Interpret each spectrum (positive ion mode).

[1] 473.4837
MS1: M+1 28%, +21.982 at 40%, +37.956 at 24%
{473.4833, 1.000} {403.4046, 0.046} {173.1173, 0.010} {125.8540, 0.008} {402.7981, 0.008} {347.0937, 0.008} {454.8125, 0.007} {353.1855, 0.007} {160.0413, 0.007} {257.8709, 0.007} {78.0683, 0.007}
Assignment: Best ion formula, uncertain: C32H61N2+. This scan alone may not settle the call. Elutes at 3.0 min. Collision energy 35.

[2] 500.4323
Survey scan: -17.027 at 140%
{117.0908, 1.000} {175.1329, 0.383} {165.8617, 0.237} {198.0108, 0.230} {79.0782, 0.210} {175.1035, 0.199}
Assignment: Best ion formula, uncertain: C29H58NO5+. This scan alone may not settle the call. Elutes at 3.0 min. Collision energy 35.
Assigned peaks: m/z 117.0908 C6H13O2+; m/z 175.1329 C9H19O3+

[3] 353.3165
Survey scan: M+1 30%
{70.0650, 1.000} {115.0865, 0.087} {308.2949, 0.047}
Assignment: [M+H]+ of C21H40N2O2; a weak lead is N-hexadecanoylpyrrolidine-2-carboxamide, CCCCCCCCCCCCCCCC(=O)NC(=O)C1CCCN1 or something close to it. Likely class: Carboxylic acids and derivatives. Elutes at 2.9 min. Collision energy 35.
Assigned peaks: m/z 70.0650 C4H8N+; m/z 115.0865 C5H11N2O+; m/z 308.2949 C20H38NO+ loss of CH3NO
Structure candidates for C21H40N2O2 [M+H]+, most likely first: N-hexadecanoylpyrrolidine-2-carboxamide, CCCCCCCCCCCCCCCC(=O)NC(=O)C1CCCN1 0.67; not listed 0.33

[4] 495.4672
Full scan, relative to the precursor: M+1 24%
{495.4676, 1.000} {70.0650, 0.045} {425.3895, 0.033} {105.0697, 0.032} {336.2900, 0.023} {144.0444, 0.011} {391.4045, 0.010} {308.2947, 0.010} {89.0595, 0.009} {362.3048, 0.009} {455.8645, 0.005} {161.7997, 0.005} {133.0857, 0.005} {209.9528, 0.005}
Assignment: Fragments with one fitting formula: 105.0697 C8H9+, 89.0595 C4H9O2+, 70.0650 C4H8N+. Possible markers: 89.0595 (polyethylene glycol unit), 70.0650 (proline immonium). Elutes at 2.9 min. Collision energy 35.

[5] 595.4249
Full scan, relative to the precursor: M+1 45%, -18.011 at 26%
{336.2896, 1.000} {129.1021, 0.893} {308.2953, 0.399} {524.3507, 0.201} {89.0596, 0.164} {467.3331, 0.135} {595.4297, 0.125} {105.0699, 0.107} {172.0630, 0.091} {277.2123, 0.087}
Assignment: Fragments with one fitting formula: 129.1021 C6H13N2O+, 105.0699 C8H9+, 89.0596 C4H9O2+. Possible markers: 89.0596 (polyethylene glycol unit). Elutes at 2.9 min. Collision energy 35.

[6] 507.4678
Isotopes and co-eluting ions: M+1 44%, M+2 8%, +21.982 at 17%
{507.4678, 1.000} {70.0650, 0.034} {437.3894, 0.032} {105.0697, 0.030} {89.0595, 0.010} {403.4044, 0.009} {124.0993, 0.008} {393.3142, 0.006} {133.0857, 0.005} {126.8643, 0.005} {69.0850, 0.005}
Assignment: Fragments with one fitting formula: 105.0697 C8H9+, 89.0595 C4H9O2+, 70.0650 C4H8N+. Possible markers: 89.0595 (polyethylene glycol unit), 70.0650 (proline immonium). Elutes at 2.9 min. Collision energy 35.

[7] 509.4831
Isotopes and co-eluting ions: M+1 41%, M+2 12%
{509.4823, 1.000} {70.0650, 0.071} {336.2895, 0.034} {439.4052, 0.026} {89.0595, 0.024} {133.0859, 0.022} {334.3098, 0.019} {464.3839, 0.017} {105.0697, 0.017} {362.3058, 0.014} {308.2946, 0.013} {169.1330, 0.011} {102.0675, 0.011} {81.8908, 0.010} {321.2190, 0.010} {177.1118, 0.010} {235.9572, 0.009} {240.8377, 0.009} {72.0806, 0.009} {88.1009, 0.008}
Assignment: Fragments with one fitting formula: 105.0697 C8H9+, 89.0595 C4H9O2+, 72.0806 C4H10N+, 70.0650 C4H8N+. Possible markers: 89.0595 (polyethylene glycol unit), 70.0650 (proline immonium). Elutes at 3.0 min. Collision energy 35.

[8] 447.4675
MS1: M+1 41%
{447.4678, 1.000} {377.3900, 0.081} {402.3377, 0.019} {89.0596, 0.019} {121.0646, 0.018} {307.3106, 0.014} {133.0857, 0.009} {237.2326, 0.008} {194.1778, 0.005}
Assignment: [M]+ of C30H59N2; a weak lead is 2-heptadecyl-1,3-dipentylimidazol-1-ium, CCCCCCCCCCCCCCCCCc1n(CCCCC)cc[n+]1CCCCC or something close to it. Likely class: Azoles. Elutes at 3.0 min. Collision energy 35.
Assigned peaks: m/z 237.2326 C15H29N2+; m/z 307.3106 C20H39N2+; m/z 377.3900 C25H49N2+ loss of C5H10; m/z 447.4678 precursor
Structure candidates for C30H59N2 [M]+, most likely first: 2-heptadecyl-1,3-dipentylimidazol-1-ium, CCCCCCCCCCCCCCCCCc1n(CCCCC)cc[n+]1CCCCC 0.52; 1-decyl-2-dodecyl-3-pentylimidazol-3-ium, CCCCCCCCCCCCc1n(CCCCCCCCCC)cc[n+]1CCCCC 0.08; not listed 0.40

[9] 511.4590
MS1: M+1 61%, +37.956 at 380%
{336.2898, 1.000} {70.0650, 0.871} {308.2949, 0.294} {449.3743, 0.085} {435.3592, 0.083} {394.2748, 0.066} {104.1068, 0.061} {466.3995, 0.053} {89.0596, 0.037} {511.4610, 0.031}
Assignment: Candidate ion formulas, none certain: C29H59N4O3+ (71% of fragment height). Top candidate: [M+H]+ of C29H58N4O3. If C29H59N4O3+: main product ions: 466.3995 C27H52N3O3+, 336.2898 C21H38NO2+, 308.2949 C20H38NO+, 104.1068 C5H14NO+, 70.0650 C4H8N+. Elutes at 3.1 min. Collision energy 35.

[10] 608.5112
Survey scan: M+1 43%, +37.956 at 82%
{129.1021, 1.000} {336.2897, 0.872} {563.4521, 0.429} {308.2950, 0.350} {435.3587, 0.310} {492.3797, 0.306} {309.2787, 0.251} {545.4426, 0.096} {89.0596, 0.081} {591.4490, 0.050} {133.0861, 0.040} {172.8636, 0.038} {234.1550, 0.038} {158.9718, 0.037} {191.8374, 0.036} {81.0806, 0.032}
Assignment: Candidate ion formulas, none certain: C34H66N5O4+ (83% of fragment height). Neutral losses: C2H7N to 563.4521. Fragments with one fitting formula: 129.1021 C6H13N2O+, 89.0596 C4H9O2+. Elutes at 3.0 min. Collision energy 35.

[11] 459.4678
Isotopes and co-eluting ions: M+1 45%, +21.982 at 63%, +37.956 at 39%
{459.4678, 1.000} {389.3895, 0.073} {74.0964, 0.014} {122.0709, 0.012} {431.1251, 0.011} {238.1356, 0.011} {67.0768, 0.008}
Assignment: Candidate ion formulas, none certain: C31H59N2+ (49% of fragment height). Fragments with one fitting formula: 122.0709 C6H8N3+, 74.0964 C4H12N+. Elutes at 3.0 min. Collision energy 35.

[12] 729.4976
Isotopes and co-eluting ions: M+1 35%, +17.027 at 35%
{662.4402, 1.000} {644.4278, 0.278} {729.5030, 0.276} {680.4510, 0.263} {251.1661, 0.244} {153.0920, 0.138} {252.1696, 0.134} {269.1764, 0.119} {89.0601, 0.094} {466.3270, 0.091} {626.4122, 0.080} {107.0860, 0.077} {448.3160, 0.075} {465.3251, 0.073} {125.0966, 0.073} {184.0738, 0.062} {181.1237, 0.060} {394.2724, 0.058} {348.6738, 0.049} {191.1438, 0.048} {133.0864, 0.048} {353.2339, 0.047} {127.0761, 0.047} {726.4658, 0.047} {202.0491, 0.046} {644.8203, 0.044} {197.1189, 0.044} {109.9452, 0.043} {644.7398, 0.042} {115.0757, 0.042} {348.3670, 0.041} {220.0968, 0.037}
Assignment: The ion is C39H70NO11+. What was isolated is the M+1 isotope of that ion. Elutes at 3.0 min. Collision energy 35.

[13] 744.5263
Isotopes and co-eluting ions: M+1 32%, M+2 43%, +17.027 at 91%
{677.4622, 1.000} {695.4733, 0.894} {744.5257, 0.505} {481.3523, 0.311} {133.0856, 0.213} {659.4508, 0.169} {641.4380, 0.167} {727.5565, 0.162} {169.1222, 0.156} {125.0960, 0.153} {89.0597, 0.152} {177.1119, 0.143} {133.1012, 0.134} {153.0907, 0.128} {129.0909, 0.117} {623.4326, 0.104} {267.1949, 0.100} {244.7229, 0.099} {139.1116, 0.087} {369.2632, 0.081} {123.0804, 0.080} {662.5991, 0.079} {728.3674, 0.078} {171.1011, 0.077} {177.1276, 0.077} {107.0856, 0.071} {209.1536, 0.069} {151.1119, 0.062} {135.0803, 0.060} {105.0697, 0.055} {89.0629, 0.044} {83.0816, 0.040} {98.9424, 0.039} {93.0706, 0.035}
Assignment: Candidate ion formulas, none certain: C40H74NO11+ (83% of fragment height). If C40H74NO11+: peaks explained: 695.4733 C39H67O10+, 677.4622 C39H65O9+, 659.4508 C39H63O8+, 481.3523 C28H49O6+, 369.2632 C21H37O5+, 267.1949 C16H27O3+, 209.1536 C13H21O2+, 177.1276 C12H17O+, 171.1011 C9H15O3+, 169.1222 C10H17O2+, 153.0907 C9H13O2+, 151.1119 C10H15O+, 139.1116 C9H15O+, 135.0803 C9H11O+, 129.0909 C7H13O2+, 125.0960 C8H13O+, 123.0804 C8H11O+, 107.0856 C8H11+, 105.0697 C8H9+. Elutes at 2.9 min. Collision energy 35.

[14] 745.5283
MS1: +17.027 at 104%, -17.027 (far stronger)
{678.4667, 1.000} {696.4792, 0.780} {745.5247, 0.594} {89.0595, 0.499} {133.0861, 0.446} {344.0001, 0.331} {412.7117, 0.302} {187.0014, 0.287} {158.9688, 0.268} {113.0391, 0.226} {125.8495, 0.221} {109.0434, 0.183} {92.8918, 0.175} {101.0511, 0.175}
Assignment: Fragments with one fitting formula: 113.0391 C9H5+, 89.0595 C4H9O2+. Possible markers: 89.0595 (polyethylene glycol unit). Elutes at 3.0 min. Collision energy 35.

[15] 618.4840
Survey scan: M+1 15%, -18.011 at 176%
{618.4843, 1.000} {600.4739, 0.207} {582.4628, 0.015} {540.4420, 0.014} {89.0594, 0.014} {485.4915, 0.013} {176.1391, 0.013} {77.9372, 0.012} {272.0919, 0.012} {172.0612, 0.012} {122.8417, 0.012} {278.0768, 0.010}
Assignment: Candidate ion formulas, none certain: C36H64N3O5+ (72% of fragment height). Top candidate: [M+H]+ of C36H63N3O5. If C36H64N3O5+: fragment formulas: 600.4739 C36H62N3O4+, 582.4628 C36H60N3O3+, 540.4420 C35H58NO3+, 272.0919 C15H14NO4+, 176.1391 C7H18N3O2+, 172.0612 C7H10NO4+. Neutral losses: H2O to 600.4739. Elutes at 3.0 min. Collision energy 35.

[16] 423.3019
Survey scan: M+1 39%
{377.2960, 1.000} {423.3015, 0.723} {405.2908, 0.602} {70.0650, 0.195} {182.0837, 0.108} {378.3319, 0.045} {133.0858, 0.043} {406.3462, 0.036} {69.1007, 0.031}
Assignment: Candidate ion formulas, none certain: C27H39N2O2+ (76% of fragment height). Top candidate: [M+H]+ of C27H38N2O2. If C27H39N2O2+: peaks explained: 405.2908 C27H37N2O+, 377.2960 C26H37N2+, 70.0650 C4H8N+. Neutral losses: H2O to 405.2908, CH2O2 to 377.2960. Elutes at 3.0 min. Collision energy 35.

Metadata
Organism or sample type: Homo sapiens
Instrument: Obitrap ID-X Tribrid
Time: 834 days post-mortem
Clinical group: deceased body donor
Method: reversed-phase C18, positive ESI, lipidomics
Material: tibial bone
Decomposition stage: Skeletonised
Study: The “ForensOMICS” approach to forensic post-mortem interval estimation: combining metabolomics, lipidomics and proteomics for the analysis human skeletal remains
